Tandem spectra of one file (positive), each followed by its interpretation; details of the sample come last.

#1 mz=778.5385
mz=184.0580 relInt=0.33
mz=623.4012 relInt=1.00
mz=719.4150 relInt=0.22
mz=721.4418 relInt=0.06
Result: Tentative composition C44H77NO8P+. This scan alone may not settle the call. RT 604 s.
Peak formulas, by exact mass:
m/z 623.4012 C35H60O7P+

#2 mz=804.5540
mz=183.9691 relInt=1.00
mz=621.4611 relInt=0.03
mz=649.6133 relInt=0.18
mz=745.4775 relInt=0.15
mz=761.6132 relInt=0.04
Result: Tentative composition C46H79NO8P+. This scan alone may not settle the call. Much of the strong signal is not assigned to this ion. RT 619 s.

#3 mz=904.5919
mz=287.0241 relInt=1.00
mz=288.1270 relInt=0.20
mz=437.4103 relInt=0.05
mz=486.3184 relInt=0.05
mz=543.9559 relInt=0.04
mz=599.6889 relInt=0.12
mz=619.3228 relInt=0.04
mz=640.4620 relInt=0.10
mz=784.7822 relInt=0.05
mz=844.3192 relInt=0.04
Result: Tentative composition C47H87NO13P+. RT 633 s.

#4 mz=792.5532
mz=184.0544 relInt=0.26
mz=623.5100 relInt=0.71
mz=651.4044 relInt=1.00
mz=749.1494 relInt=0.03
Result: Tentative composition C45H79NO8P+. This scan alone may not settle the call. RT 645 s.
Peak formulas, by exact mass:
m/z 651.4044 C36H60O8P+

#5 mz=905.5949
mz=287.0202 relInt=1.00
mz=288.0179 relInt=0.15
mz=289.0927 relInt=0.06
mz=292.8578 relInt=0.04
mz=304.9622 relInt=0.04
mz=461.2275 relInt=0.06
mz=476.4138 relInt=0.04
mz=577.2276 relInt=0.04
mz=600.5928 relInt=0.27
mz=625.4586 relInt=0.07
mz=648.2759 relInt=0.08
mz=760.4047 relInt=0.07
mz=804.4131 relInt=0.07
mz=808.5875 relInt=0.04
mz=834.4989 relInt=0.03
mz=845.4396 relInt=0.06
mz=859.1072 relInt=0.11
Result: Tentative composition C47H87NO13P+. What was isolated is the M+1 isotope of that ion. RT 655 s.

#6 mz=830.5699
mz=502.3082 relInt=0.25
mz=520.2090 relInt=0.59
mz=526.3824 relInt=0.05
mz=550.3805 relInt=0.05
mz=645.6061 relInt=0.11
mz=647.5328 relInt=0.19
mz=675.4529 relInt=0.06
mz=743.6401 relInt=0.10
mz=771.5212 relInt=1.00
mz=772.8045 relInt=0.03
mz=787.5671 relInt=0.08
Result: A weak lead: PC 40:8, C48H81NO8P, [M]+. This scan alone may not settle the call. RT 708 s.
Peak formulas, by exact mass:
m/z 787.5671 C47H80O7P+ loss of HNCO
m/z 520.2090 C26H35NO8P+
m/z 502.3082 C29H45NO4P+

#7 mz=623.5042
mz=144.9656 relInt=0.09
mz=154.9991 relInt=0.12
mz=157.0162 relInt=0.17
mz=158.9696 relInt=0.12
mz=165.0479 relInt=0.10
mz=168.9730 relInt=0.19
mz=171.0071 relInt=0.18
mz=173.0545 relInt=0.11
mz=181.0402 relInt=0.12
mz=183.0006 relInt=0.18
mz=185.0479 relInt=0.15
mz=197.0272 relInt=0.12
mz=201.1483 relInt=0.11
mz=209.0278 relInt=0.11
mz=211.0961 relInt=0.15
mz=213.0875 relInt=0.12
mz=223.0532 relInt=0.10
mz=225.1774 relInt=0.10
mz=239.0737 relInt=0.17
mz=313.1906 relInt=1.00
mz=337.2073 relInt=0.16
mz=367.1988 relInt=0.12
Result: Tentative composition C41H67O4+. This scan alone may not settle the call. Much of the strong signal is not assigned to this ion. RT 734 s.

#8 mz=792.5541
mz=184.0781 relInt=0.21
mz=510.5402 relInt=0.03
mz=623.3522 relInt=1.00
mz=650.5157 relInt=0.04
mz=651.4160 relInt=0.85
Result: Tentative composition C45H79NO8P+. RT 747 s.

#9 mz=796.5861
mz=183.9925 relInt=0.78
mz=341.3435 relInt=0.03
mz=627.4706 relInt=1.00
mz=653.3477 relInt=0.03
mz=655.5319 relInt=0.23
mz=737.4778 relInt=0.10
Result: Tentative composition C45H83NO8P+. This scan alone may not settle the call. RT 846 s.

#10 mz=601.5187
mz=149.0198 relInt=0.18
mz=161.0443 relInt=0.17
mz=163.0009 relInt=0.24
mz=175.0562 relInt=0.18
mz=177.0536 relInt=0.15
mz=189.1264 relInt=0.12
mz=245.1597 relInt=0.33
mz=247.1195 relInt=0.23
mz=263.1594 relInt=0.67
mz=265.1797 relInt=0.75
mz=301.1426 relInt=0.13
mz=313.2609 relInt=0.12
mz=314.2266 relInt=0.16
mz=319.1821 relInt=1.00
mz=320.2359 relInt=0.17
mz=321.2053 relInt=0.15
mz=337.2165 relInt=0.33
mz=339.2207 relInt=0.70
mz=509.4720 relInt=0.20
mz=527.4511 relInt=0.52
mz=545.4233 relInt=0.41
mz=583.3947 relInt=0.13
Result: Tentative composition C39H69O4+. This scan alone may not settle the call. Much of the strong signal is not assigned to this ion. RT 870 s.

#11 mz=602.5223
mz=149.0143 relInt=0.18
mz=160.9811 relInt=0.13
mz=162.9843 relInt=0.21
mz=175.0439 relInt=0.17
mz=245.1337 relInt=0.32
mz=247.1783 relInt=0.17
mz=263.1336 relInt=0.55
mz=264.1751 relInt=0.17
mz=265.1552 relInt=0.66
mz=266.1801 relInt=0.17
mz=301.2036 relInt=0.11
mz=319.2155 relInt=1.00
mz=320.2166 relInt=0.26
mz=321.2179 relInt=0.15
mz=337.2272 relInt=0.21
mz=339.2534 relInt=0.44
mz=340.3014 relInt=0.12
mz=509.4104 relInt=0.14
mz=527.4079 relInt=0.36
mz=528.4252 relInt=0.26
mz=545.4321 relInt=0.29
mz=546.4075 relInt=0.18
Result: Tentative composition C39H69O4+. What was isolated is the M+1 isotope of that ion. RT 873 s.

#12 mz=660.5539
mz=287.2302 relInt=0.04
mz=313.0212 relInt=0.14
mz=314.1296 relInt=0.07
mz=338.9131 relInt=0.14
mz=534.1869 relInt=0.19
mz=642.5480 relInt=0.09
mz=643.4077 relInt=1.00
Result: Tentative composition C41H74NO5+. This scan alone may not settle the call. Much of the strong signal is not assigned to this ion. RT 876 s.

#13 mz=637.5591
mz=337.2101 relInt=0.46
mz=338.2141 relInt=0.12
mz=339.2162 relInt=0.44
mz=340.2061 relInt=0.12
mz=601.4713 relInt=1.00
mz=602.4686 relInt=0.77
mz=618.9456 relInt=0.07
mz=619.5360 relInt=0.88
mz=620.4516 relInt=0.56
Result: Tentative composition C39H74NO5+. What was isolated is the M+1 isotope of that ion. RT 890 s.

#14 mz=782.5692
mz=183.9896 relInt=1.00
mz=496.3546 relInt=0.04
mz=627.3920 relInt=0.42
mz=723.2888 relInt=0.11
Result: Tentative composition C44H81NO8P+. Much of the strong signal is not assigned to this ion. RT 893 s.

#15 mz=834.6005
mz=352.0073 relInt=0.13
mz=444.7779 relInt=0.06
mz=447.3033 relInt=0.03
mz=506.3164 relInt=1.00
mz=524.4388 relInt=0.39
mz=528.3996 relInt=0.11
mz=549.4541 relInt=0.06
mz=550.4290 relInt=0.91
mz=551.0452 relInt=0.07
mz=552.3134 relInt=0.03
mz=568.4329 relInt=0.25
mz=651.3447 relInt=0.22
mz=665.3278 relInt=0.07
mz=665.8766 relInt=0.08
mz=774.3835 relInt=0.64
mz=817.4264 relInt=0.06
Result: Tentative composition C46H86NNaO8P+. This ion alone may not settle the call. RT 901 s.

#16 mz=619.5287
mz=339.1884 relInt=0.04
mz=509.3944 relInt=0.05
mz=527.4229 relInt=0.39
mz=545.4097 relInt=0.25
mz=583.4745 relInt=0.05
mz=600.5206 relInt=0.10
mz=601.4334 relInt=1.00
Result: Tentative composition C39H71O5+. This ion alone may not settle the call. Much of the strong signal is not assigned to this ion. RT 950 s.

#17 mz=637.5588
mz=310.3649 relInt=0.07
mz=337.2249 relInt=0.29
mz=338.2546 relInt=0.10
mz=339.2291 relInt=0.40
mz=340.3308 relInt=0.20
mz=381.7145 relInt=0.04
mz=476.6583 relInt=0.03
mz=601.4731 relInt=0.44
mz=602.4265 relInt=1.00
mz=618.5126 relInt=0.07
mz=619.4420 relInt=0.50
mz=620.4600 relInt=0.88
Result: Tentative composition C39H74NO5+. What was isolated is the M+1 isotope of that ion. RT 952 s.

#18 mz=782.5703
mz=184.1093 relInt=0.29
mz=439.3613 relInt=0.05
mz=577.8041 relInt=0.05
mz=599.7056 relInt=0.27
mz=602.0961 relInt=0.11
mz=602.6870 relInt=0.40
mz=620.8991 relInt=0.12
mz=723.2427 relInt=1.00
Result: Tentative composition C44H81NO8P+. Much of the strong signal is not assigned to this ion. RT 959 s.

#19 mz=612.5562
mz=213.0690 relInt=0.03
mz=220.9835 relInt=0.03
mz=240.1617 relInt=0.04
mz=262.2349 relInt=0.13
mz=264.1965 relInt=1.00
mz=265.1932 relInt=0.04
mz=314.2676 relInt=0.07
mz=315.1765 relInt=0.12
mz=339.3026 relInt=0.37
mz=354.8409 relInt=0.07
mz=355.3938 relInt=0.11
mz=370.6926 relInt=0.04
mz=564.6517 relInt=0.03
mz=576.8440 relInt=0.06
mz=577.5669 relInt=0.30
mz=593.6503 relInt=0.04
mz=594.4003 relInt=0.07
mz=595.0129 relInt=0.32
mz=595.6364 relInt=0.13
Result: Tentative composition C37H74NO5+. Much of the strong signal is not assigned to this ion. RT 960 s.

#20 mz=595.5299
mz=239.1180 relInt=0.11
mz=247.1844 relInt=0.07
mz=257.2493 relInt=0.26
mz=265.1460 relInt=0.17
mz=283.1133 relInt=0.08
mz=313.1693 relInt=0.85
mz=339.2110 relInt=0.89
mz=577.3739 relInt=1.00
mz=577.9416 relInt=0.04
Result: Tentative composition C37H71O5+. Much of the strong signal is not assigned to this ion. RT 967 s.

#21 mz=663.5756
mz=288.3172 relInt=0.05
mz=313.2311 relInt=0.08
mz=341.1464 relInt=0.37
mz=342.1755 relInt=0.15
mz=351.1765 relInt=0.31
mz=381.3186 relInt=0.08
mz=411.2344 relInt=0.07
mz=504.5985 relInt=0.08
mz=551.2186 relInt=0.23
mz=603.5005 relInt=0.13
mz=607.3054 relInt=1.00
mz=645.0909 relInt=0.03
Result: Tentative composition C41H76NO5+. What was isolated is the M+1 isotope of that ion. RT 970 s.

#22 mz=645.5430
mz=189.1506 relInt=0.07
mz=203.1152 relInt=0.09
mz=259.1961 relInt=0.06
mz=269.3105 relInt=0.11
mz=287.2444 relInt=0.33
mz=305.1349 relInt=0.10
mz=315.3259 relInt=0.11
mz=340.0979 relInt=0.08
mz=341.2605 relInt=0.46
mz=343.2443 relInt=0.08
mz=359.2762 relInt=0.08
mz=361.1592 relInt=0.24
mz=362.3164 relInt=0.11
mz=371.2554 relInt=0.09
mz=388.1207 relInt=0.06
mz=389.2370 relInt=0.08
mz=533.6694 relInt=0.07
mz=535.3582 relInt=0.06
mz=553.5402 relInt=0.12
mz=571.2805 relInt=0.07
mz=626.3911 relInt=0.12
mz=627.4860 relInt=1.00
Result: Tentative composition C39H74NaO5+. This ion alone may not settle the call. Much of the strong signal is not assigned to this ion. RT 973 s.

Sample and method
Source: Mus musculus
Mass spectrometer: LTQ-FT Thermo Scientific
Study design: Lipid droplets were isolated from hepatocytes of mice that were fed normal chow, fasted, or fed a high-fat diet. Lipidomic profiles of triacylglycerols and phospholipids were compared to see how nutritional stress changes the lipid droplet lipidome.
Treatment: fasted, normal chow diet
Genotype: wild type
Material: hepatocyte lipid droplets
Method: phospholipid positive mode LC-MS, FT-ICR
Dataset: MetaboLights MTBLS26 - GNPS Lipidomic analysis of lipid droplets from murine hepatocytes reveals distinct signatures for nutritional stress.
Tags: murine
Repository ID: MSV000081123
